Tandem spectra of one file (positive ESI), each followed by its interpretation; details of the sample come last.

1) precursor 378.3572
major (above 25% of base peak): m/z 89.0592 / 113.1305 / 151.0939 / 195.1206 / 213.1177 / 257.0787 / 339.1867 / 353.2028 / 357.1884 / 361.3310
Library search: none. No formula scored well. Losses from the precursor: NH3 to 361.3310. Low-mass fragments fit 89.0592 C4H9O2+. Often a marker: 89.0592 (polyethylene glycol unit); isomers are possible. Elutes at 8.1 min.

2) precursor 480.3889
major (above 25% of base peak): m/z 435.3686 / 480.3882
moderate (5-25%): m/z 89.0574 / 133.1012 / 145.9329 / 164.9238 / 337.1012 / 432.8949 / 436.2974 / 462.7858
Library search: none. No formula scored well. Losses from the precursor: CH3NO to 435.3686. Low-mass fragments fit 133.1012 C10H13+. Elutes at 8.1 min.

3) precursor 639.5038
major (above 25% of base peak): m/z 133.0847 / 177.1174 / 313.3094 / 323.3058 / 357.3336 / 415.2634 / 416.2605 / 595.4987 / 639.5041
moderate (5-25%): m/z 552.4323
Ion formula probably C34H71O10+. This ion alone may not settle the call. Much of the strong signal is not assigned to this ion. Elutes at 8.2 min.

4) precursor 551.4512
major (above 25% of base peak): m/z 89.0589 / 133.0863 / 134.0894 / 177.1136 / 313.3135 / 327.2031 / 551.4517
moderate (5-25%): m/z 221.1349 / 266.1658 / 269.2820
Fragments: 327.2031 C14H31O8+, 269.2820 C18H37O+. Ion formula probably C30H63O8+. Elutes at 8.3 min.

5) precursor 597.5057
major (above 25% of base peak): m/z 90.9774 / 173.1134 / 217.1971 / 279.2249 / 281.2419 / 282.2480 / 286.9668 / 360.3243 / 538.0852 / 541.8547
Ion formula probably C36H69O6+. This scan alone may not settle the call. Much of the strong signal is not assigned to this ion. Elutes at 8.7 min.

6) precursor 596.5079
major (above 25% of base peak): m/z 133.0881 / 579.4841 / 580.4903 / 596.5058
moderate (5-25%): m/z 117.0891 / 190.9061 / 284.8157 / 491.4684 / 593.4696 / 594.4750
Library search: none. No formula scored well. Elutes at 8.9 min.

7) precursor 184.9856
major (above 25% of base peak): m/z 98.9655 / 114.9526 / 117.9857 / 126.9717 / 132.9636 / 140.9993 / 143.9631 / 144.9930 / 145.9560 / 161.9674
Reads as inorganic or metal-containing ion. This scan alone may not settle the call. (p = 0.78). Elutes at 8.9 min.

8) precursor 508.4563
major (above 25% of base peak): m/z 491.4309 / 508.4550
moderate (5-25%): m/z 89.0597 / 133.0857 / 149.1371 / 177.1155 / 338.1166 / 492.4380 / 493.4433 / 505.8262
[M+NH4]+ of C28H58O6; a weak lead is 2-[2-[2-[2-(2-octadecoxyethoxy)ethoxy]ethoxy]ethoxy]ethanol, CCCCCCCCCCCCCCCCCCOCCOCCOCCOCCOCCO or something close to it. Likely class: Organooxygen compounds. This scan alone may not settle the call. (p = 0.51). Elutes at 8.9 min.
Ranked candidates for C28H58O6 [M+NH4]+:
  2-[2-[2-[2-(2-octadecoxyethoxy)ethoxy]ethoxy]ethoxy]ethanol, CCCCCCCCCCCCCCCCCCOCCOCCOCCOCCOCCO: 0.40
  something else: 0.60

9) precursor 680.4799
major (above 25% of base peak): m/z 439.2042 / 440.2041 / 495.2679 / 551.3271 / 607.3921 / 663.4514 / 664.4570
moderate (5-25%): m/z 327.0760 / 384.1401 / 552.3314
Fragment formulas: 663.4514 C42H64O4P+, 607.3921 C38H56O4P+, 551.3271 C34H48O4P+, 495.2679 C30H40O4P+, 439.2042 C26H32O4P+, 327.0760 C18H16O4P+. [M+NH4]+ of C42H63O4P, probably Tris(2,4-di-tert-butylphenyl)phosphate, CC(C)(C)c1ccc(OP(=O)(Oc2ccc(C(C)(C)C)cc2C(C)(C)C)Oc2ccc(C(C)(C)C)cc2C(C)(C)C)c(C(C)(C)C)c1. (p = 0.80). Elutes at 9.2 min.
Ranked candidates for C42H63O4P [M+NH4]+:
  Tris(2,4-di-tert-butylphenyl)phosphate, CC(C)(C)c1ccc(OP(=O)(Oc2ccc(C(C)(C)C)cc2C(C)(C)C)Oc2ccc(C(C)(C)C)cc2C(C)(C)C)c(C(C)(C)C)c1: 0.80
  something else: 0.20

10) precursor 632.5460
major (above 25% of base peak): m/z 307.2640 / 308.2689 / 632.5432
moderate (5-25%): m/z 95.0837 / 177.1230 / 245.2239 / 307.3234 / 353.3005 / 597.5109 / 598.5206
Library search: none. No formula scored well. Losses from the precursor: H2O + NH3 to 597.5109. Elutes at 9.2 min.

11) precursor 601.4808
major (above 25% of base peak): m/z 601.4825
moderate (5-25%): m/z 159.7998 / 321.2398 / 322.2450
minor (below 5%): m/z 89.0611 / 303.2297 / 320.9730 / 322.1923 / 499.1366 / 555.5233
Ion formula probably C36H66NaO5+. This ion alone may not settle the call. Elutes at 9.3 min.

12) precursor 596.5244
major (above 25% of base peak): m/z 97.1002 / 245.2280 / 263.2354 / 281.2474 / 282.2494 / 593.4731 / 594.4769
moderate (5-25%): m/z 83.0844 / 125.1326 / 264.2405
Ion formula probably C36H70NO5+. Elutes at 9.3 min.

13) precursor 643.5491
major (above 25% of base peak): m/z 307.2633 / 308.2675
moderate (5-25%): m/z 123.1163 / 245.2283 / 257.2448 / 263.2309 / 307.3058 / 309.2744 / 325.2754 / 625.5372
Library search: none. No formula scored well. Losses from the precursor: H2O to 625.5372. Elutes at 9.8 min.

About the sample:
Organism listed for the study: Homo sapiens
Mass spectrometer: maXis
Method: UPLC-Q-TOF maXis positive mode
Material: personal beauty product
Study: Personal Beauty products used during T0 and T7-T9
